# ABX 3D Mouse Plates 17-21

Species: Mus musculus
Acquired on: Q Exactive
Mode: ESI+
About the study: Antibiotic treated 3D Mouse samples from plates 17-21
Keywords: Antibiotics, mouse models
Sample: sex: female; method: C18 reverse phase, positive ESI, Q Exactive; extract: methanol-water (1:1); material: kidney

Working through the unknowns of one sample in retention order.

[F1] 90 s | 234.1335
strong (>30%): 104.070 [C4H10NO2+] 193.929
medium (5-30%): 170.915 211.941 215.912
Assignment: Likely formula C10H19NO5 ([M+H]+, ion C10H20NO5+).
Ranked candidates for C10H19NO5 [M+H]+: Hopantenic acid, CC(C)(CO)C(O)C(=O)NCCCC(=O)O 38% | none of these 62%

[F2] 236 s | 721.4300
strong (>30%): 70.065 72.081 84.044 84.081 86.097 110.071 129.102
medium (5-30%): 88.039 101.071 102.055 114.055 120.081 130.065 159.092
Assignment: Low-mass fragments fit 159.092 C10H11N2+, 130.065 C9H8N+, 129.102 C6H13N2O+, 120.081 C8H10N+, 114.055 C5H8NO2+, 110.071 C5H8N3+, 102.055 C4H8NO2+, 101.071 C4H9N2O+, 88.039 C3H6NO2+, 86.097 C5H12N+, 84.081 C5H10N+, 84.044 C4H6NO+, 72.081 C4H10N+, 70.065 C4H8N+. Often a marker: 159.092 (tryptophan immonium), 120.081 (phenylalanine immonium), 110.071 (histidine immonium); isomers are possible.

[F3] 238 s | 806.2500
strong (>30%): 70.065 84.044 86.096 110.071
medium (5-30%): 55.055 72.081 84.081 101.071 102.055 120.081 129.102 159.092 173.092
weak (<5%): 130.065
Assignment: Low-mass fragments fit 173.092 C7H13N2O3+, 159.092 C10H11N2+, 129.102 C6H13N2O+, 120.081 C8H10N+, 110.071 C5H8N3+, 102.055 C4H8NO2+, 101.071 C4H9N2O+, 86.096 C5H12N+, 84.081 C5H10N+, 84.044 C4H6NO+, 72.081 C4H10N+, 70.065 C4H8N+, 55.055 C4H7+. Often a marker: 159.092 (tryptophan immonium), 110.071 (histidine immonium), 86.096 (leucine or isoleucine immonium); isomers are possible.

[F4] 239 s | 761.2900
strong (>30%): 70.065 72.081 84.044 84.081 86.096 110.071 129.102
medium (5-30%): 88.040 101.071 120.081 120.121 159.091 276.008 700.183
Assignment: Low-mass fragments fit 159.091 C10H11N2+, 129.102 C6H13N2O+, 120.081 C8H10N+, 110.071 C5H8N3+, 101.071 C4H9N2O+, 88.040 C3H6NO2+, 86.096 C5H12N+, 84.081 C5H10N+, 84.044 C4H6NO+, 72.081 C4H10N+, 70.065 C4H8N+. Often a marker: 159.091 (tryptophan immonium), 110.071 (histidine immonium), 86.096 (leucine or isoleucine immonium); isomers are possible.

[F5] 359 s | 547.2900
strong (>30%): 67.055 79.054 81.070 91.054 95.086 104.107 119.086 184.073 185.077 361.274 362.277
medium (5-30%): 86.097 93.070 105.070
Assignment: Low-mass fragments fit 119.086 C9H11+, 105.070 C8H9+, 104.107 C5H14NO+, 95.086 C7H11+, 93.070 C7H9+, 91.054 C7H7+, 86.097 C5H12N+, 81.070 C6H9+, 79.054 C6H7+, 67.055 C5H7+. Often a marker: 104.107 (choline), 91.054 (benzyl or tropylium); isomers are possible.

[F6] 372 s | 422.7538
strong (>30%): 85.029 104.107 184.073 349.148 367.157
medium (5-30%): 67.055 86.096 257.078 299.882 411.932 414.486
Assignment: Low-mass fragments fit 104.107 C5H14NO+, 86.096 C5H12N+, 85.029 C4H5O2+, 67.055 C5H7+. Often a marker: 104.107 (choline); isomers are possible.

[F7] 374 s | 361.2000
strong (>30%): 361.198 [C19H30NaO5+ precursor]
medium (5-30%): 67.055 [C5H7+] 69.071 [C5H9+] 79.054 [C6H7+] 81.070 [C6H9+] 91.054 [C7H7+] 93.070 [C7H9+] 95.086 [C7H11+] 105.070 [C8H9+] 119.085 [C9H11+] 131.086 [C10H11+] 133.102 [C10H13+] 245.905 343.188 [C19H28NaO4+]
Assignment: Ion formula probably C19H30NaO5+.

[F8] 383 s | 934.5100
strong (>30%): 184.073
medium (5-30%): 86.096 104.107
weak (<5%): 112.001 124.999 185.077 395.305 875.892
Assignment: Low-mass fragments fit 104.107 C5H14NO+, 86.096 C5H12N+.

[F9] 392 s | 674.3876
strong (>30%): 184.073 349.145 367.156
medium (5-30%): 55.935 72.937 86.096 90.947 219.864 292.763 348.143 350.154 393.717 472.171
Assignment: Formula candidates: C30H61NO13P+ (72% of fragment height). Low-mass fragments fit 86.096 C5H12N+.

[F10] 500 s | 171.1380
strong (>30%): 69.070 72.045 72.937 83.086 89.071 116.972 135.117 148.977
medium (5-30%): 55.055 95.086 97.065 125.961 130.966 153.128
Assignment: Likely formula C10H18O2 ([M+H]+, ion C10H19O2+). Much of the strong signal is not assigned to this ion.
